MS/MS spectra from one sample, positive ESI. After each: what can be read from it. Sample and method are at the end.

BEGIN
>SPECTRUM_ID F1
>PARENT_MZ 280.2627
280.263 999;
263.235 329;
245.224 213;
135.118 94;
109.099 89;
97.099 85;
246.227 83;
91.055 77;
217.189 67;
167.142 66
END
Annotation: Ion formula C18H34NO+; adduct and structure open. RT = 6.8 min

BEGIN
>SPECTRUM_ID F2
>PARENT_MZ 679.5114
351.248 999 C19H36NaO4+;
352.254 179;
353.255 40;
677.407 37;
677.477 37;
237.216 33;
261.223 32;
147.118 30;
293.044 27;
347.264 27
END
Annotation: Tentatively the lipid MG 16:1 (C19H36O4, [2M+Na]+). This ion alone may not settle the call. Confidence 0.64. RT = 6.8 min

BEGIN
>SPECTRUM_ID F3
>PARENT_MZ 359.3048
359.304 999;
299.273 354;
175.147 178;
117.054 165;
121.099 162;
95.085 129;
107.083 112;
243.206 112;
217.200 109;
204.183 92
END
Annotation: Ion formula probably C23H39N2O+. RT = 6.8 min

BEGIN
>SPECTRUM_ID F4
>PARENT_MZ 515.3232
435.366 999 C24H51O6+ (SO3 lost);
436.370 262;
239.150 210 C10H23O6+;
513.356 175;
133.087 105 C6H13O3+;
89.057 55;
285.279 53 C18H37O2+;
240.153 43;
177.112 38;
399.293 37
END
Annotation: Tentatively CCCCCCCCCCCCCCOCCOCCOCCOCCOCCOS(=O)(=O)O or a related isomer (C24H50O9S, [M+H]+). Confidence 0.60. RT = 6.9 min.
Structure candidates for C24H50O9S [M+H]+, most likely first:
- CCCCCCCCCCCCCCOCCOCCOCCOCCOCCOS(=O)(=O)O (60%)
- other (40%)

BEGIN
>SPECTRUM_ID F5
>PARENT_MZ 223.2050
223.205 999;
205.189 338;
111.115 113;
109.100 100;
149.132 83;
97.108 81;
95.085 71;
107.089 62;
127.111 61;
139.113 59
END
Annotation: Ion C15H27O+, likely [M+H]+ of C15H26O; structure open. RT = 6.9 min

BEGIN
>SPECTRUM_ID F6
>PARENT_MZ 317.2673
299.259 999 C18H35O3+ (H2O lost);
225.222 917 C15H29O+ (C3H8O3 lost);
300.261 176;
95.085 94 C7H11+;
317.264 88;
111.118 74 C8H15+;
125.132 57 C9H17+;
123.118 46 C9H15+;
81.070 45 C6H9+;
151.151 41
END
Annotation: Likely the lipid MG 15:0 (C18H36O4, [M+H]+). Confidence 0.80. RT = 6.9 min

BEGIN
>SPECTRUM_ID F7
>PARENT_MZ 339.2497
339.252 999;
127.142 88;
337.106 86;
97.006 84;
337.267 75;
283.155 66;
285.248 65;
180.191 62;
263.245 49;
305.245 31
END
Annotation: Ion formula probably C20H35O4+. This scan alone may not settle the call. RT = 6.9 min

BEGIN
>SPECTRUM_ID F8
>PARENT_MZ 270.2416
229.215 999 C14H29O2+ (C2H3N lost);
247.226 287;
230.218 221;
211.204 185 C14H27O+ (C2H5NO lost);
111.116 83 C8H15+;
97.102 73 C7H13+;
123.116 69 C9H15+;
248.231 57;
109.100 48 C8H13+;
270.244 44 precursor
END
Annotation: Ion formula probably C16H32NO2+. Confidence 0.84. RT = 7.0 min

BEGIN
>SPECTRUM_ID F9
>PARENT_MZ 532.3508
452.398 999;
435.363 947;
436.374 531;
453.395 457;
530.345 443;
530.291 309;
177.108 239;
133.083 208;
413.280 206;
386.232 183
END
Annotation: Ion formula probably C24H54NO9S+. This scan alone may not settle the call. RT = 7.0 min

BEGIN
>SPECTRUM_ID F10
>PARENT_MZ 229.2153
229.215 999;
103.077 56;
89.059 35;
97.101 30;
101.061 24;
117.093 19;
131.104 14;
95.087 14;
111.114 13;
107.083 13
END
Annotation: Ion formula C14H29O2+; adduct and structure open. This scan alone may not settle the call. RT = 7.0 min

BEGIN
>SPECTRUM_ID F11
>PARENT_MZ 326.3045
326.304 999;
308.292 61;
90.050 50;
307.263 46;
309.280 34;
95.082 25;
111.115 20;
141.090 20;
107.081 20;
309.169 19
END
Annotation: Ion formula C20H40NO2+; adduct and structure open. RT = 7.0 min

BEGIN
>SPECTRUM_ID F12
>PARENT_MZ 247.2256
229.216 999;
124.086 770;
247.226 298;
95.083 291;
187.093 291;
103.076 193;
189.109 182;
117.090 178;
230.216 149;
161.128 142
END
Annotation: Ion formula probably C14H31O3+. This scan alone may not settle the call. RT = 7.0 min

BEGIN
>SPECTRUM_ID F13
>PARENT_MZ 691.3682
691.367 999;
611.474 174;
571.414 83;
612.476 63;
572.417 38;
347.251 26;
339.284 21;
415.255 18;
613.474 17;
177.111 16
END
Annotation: Ion formula probably C35H56NaO12+. This scan alone may not settle the call. RT = 7.0 min

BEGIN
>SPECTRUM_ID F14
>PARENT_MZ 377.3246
377.324 999 precursor;
195.122 849 C8H19O5+;
133.085 379;
89.058 233;
107.073 101;
177.114 64;
255.229 55;
151.069 53;
85.100 48 C6H13+;
175.027 47
END
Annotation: Ion C21H45O5+, likely [M+H]+ of C21H44O5; structure open. This scan alone may not settle the call. Confidence 0.90. RT = 7.1 min.
Structure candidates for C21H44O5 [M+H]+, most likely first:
- 2-[2-[2-(2-tridecoxyethoxy)ethoxy]ethoxy]ethanol, CCCCCCCCCCCCCOCCOCCOCCOCCO (24%)
- 2-[2-[2-(2-tridecan-7-yloxyethoxy)ethoxy]ethoxy]ethanol, CCCCCCC(CCCCCC)OCCOCCOCCOCCO (5%)
- 2-[2-[2-(2-tridecan-6-yloxyethoxy)ethoxy]ethoxy]ethanol, CCCCCCCC(CCCCC)OCCOCCOCCOCCO (5%)
- 2-[2-[2-(2-tridecan-5-yloxyethoxy)ethoxy]ethoxy]ethanol, CCCCCCCCC(CCCC)OCCOCCOCCOCCO (4%)
- other (62%)

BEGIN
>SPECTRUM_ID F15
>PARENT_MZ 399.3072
399.307 999 precursor;
107.070 112 C4H11O3+;
187.030 45;
317.308 27;
318.307 14;
311.300 10;
397.257 10;
297.290 9;
296.297 8;
108.074 7
END
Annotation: Ion C21H44NaO5+, likely [M+Na]+ of C21H44O5; structure open. This ion alone may not settle the call. Confidence 0.90. RT = 7.1 min

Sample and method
Species: Homo sapiens
Mass spectrometer: maXis
Preparation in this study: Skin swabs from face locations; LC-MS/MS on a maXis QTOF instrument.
Material: facial skin swab
Time: day 14, 88 hours after use
Treatment: Colgate facial cleanser
Dataset: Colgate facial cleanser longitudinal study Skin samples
